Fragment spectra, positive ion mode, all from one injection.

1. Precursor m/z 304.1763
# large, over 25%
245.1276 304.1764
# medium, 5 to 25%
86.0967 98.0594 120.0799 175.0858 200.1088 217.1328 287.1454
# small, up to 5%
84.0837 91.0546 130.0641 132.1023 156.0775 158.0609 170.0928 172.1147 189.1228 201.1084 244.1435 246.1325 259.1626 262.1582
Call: [M+H]+ of C15H21N5O2; probably N=C(N)NCCCC1NC(=O)C(Cc2ccccc2)NC1=O or a near isomer. Class: Carboxylic acids and derivatives. Retention time: 0.8 min.
Ranked candidates for C15H21N5O2 [M+H]+: N=C(N)NCCCC1NC(=O)C(Cc2ccccc2)NC1=O 0.73 | something else 0.27
Assigned peaks: 304.1764 C15H22N5O2+ precursor | 245.1276 C14H17N2O2+ | 244.1435 C14H18N3O+ | 217.1328 C13H17N2O+ | 175.0858 C10H11N2O+ | 170.0928 C7H12N3O2+ | 130.0641 C9H8N+ | 120.0799 C8H10N+ | 98.0594 C5H8NO+ | 91.0546 C7H7+ | 86.0967 C5H12N+

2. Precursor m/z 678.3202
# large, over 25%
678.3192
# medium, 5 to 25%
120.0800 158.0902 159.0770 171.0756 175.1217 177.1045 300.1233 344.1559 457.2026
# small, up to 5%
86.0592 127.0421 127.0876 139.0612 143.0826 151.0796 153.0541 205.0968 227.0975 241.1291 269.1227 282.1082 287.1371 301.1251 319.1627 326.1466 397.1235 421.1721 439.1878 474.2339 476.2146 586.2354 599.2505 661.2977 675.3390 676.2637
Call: Likely formula C29H43N9O10 ([M+H]+, ion C29H44N9O10+). Class: Carboxylic acids and derivatives. This scan alone may not settle the call. Retention time: 1.0 min.
Ranked candidates for C29H43N9O10 [M+H]+: NCC(=O)NC(Cc1ccccc1)C(=O)N1CC(O)CC1C(=O)NCC(=O)NC(CCC(=O)O)C(=O)NC(CCCN=C(N)N)C(=O)O 0.13 | something else 0.87
Assigned peaks: 678.3192 C29H44N9O10+ precursor | 599.2505 C27H35N8O8+ | 586.2354 C27H34N6O9+• | 241.1291 C10H17N4O3+ | 205.0968 C11H13N2O2+ | 175.1217 C11H15N2+ | 171.0756 C7H11N2O3+ | 159.0770 C6H11N2O3+ | 153.0541 C8H9O3+ | 139.0612 C5H7N4O+ | 127.0421 C9H5N+• | 120.0800 C8H10N+ | 86.0592 C4H8NO+

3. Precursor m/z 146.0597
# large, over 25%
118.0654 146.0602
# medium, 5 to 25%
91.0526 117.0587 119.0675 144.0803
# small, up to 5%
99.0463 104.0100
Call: Ion formula C9H8NO+; adduct and structure open. This scan alone may not settle the call. Retention time: 0.9 min.
Assigned peaks: 146.0602 C9H8NO+ precursor | 118.0654 C8H8N+ | 91.0526 C7H7+

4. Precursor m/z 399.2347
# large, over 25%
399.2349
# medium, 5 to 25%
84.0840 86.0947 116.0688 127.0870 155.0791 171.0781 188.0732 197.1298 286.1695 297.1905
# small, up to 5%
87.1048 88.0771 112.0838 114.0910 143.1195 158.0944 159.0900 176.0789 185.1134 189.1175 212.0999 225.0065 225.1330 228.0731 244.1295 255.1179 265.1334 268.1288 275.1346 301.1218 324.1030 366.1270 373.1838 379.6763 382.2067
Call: Tentatively Pyroglutamylisoleucylarginine, CCC(C)C(NC(=O)C1CCC(=O)N1)C(=O)NC(CCCN=C(N)N)C(=O)O or a related isomer (C17H30N6O5, [M+H]+). This scan alone may not settle the call. Retention time: 1.0 min.
Ranked candidates for C17H30N6O5 [M+H]+: CC(C)CC(NC(=O)C1CCC(=O)N1)C(=O)NC(CCCN=C(N)N)C(=O)O 0.12 | Pyroglutamylisoleucylarginine, CCC(C)C(NC(=O)C1CCC(=O)N1)C(=O)NC(CCCN=C(N)N)C(=O)O 0.05 | something else 0.83
Assigned peaks: 399.2349 C17H31N6O5+ precursor | 382.2067 C17H28N5O5+ | 297.1905 C14H25N4O3+ | 275.1346 C10H19N4O5+ | 268.1288 C12H18N3O4+ | 255.1179 C9H15N6O3+ | 225.1330 C10H17N4O2+ | 212.0999 C7H12N6O2+• | 185.1134 C6H13N6O+ | 171.0781 C10H9N3+• | 159.0900 C10H11N2+ | 155.0791 C5H9N5O+• | 127.0870 C6H11N2O+ | 114.0910 C6H12NO+

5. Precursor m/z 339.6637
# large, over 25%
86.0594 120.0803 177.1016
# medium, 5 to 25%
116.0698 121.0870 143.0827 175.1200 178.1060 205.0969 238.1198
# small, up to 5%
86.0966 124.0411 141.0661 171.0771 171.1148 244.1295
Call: Fragments with one fitting formula: 120.0803 C8H10N+, 116.0698 C5H10NO2+, 86.0594 C4H8NO+. Possible markers: 120.0803 (phenylalanine immonium). Retention time: 1.0 min.

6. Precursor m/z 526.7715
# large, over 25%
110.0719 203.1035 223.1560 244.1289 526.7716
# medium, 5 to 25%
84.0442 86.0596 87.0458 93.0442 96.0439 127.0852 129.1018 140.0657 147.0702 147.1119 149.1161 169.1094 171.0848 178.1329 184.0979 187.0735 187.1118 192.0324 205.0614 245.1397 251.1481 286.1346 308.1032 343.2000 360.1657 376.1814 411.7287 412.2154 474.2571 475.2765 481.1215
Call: Fragments with one fitting formula: 149.1161 C7H17O3+, 147.1119 C6H15N2O2+, 93.0442 C5H5N2+, 86.0596 C4H8NO+, 84.0442 C4H6NO+. Retention time: 0.9 min.

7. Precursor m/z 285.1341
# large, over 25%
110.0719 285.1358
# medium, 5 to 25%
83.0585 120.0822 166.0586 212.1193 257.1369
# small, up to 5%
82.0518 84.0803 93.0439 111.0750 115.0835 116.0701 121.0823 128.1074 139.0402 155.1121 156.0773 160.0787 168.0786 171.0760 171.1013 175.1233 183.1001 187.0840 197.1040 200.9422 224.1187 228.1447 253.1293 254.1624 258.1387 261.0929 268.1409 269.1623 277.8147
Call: Likely formula C15H16N4O2 ([M+H]+, ion C15H17N4O2+). This scan alone may not settle the call. Retention time: 0.8 min.
Ranked candidates for C15H16N4O2 [M+H]+: CYCLO(-HIS-PHE), O=C1NC(Cc2cnc[nH]2)C(=O)NC1Cc1ccccc1 0.27 | something else 0.73
Assigned peaks: 285.1358 C15H17N4O2+ precursor | 257.1369 C14H17N4O+ | 224.1187 C14H14N3+ | 197.1040 C8H13N4O2+ | 175.1233 C11H15N2+ | 156.0773 C6H10N3O2+ | 116.0701 C5H10NO2+ | 93.0439 C5H5N2+ | 84.0803 C5H10N+

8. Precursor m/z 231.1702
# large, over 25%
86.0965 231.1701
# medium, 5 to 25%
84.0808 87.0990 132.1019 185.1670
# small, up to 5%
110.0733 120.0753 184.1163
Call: Likely formula C11H22N2O3 ([M+H]+, ion C11H23N2O3+). Class: Carboxylic acids and derivatives. This scan alone may not settle the call. Retention time: 0.8 min.
Ranked candidates for C11H22N2O3 [M+H]+: CCCCNCC(=O)NC(C(=O)O)C(C)C 0.30 | H-Ile-Val-OH, CCC(C)C(N)C(=O)NC(C(=O)O)C(C)C 0.03 | Valylleucine, CC(C)CC(NC(=O)C(N)C(C)C)C(=O)O 0.03 | something else 0.64
Assigned peaks: 231.1701 C11H23N2O3+ precursor | 132.1019 C6H14NO2+ | 86.0965 C5H12N+ | 84.0808 C5H10N+

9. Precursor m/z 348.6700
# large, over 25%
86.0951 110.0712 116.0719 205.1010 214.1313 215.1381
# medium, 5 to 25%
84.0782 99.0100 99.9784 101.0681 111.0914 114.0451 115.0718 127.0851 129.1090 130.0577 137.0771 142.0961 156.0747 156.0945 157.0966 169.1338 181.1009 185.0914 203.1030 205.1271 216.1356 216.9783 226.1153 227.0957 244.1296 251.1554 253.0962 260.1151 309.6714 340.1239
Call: Fragments with one fitting formula: 111.0914 C6H11N2+, 86.0951 C5H12N+. Possible markers: 86.0951 (leucine or isoleucine immonium). Retention time: 0.9 min.

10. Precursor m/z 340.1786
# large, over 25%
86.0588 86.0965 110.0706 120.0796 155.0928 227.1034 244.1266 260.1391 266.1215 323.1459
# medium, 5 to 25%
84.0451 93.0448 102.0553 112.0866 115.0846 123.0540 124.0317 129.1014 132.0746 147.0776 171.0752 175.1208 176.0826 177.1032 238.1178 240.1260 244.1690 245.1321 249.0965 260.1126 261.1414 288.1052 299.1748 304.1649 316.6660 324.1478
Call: Tentatively Alogliptin, Cn1c(=O)cc(N2CCCC(N)C2)n(Cc2ccccc2C#N)c1=O or a related isomer (C18H21N5O2, [M+H]+). This scan alone may not settle the call. Retention time: 0.9 min.
Ranked candidates for C18H21N5O2 [M+H]+: Alogliptin, Cn1c(=O)cc(N2CCCC(N)C2)n(Cc2ccccc2C#N)c1=O 0.33 | something else 0.67
Assigned peaks: 299.1748 C16H21N5O+• | 260.1391 C14H18N3O2+ | 260.1126 C12H14N5O2+ | 244.1690 C16H22NO+ | 227.1034 C13H13N3O+• | 155.0928 C6H11N4O+ | 147.0776 C8H9N3+• | 129.1014 C6H13N2O+ | 123.0540 C6H7N2O+ | 120.0796 C8H10N+ | 112.0866 C5H10N3+ | 110.0706 C5H8N3+ | 102.0553 C4H8NO2+ | 93.0448 C5H5N2+ | 86.0965 C5H12N+ | 86.0588 C4H8NO+ | 84.0451 C4H6NO+

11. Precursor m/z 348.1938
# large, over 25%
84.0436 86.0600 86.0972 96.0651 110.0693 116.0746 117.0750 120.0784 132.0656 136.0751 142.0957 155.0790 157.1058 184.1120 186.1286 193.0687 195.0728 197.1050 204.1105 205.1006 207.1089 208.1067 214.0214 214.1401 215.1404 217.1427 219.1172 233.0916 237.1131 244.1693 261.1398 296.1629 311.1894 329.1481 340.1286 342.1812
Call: Fragments with one fitting formula: 132.0656 C5H10NO3+, 86.0972 C5H12N+, 86.0600 C4H8NO+, 84.0436 C4H6NO+. Possible markers: 86.0972 (leucine or isoleucine immonium), 84.0436 (glutamate or glutamine fragment). Retention time: 0.9 min.

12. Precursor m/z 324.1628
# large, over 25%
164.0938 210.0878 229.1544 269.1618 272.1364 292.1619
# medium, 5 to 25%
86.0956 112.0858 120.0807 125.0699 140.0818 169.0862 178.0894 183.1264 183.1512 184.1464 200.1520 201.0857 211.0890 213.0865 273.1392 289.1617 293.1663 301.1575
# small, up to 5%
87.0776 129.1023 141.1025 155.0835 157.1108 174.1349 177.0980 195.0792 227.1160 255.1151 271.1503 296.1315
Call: Fragments with one fitting formula: 120.0807 C8H10N+, 86.0956 C5H12N+. Retention time: 0.9 min.

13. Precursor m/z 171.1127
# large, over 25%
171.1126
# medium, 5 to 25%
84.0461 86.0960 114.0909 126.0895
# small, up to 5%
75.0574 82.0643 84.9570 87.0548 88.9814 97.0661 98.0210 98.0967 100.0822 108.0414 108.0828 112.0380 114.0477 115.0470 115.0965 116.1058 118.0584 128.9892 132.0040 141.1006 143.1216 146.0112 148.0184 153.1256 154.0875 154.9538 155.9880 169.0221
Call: Likely formula C8H14N2O2 ([M+H]+, ion C8H15N2O2+). Retention time: 1.0 min.

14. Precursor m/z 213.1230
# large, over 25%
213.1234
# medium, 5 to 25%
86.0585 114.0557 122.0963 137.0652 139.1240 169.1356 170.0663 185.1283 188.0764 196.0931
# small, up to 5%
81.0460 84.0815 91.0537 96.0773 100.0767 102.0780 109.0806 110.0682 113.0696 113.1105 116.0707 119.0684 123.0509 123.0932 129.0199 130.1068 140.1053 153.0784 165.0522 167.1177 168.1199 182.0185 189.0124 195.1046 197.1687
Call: Likely formula C10H16N2O3 ([M+H]+, ion C10H17N2O3+). Retention time: 0.8 min.

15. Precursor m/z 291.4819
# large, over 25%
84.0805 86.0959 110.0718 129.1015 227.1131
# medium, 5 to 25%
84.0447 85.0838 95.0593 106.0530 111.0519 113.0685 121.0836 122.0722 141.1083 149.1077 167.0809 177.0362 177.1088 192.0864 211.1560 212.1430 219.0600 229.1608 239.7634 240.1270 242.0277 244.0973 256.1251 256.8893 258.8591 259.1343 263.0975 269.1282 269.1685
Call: Fragments with one fitting formula: 86.0959 C5H12N+, 84.0805 C5H10N+, 84.0447 C4H6NO+. Possible markers: 86.0959 (leucine or isoleucine immonium), 84.0805 (lysine or pipecolate immonium). Retention time: 1.0 min.

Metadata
Species named by the depositors: Homo sapiens
Acquired on: maXis
Sample metadata: material: culture supernatant; strain: Streptococcus downei F0415; extract: SPE, 100% methanol elution; method: C18 reverse phase, positive ESI, maXis Impact HD; medium: brain heart infusion broth; setting: aerobic
Data set: HMP cultures full set
Repository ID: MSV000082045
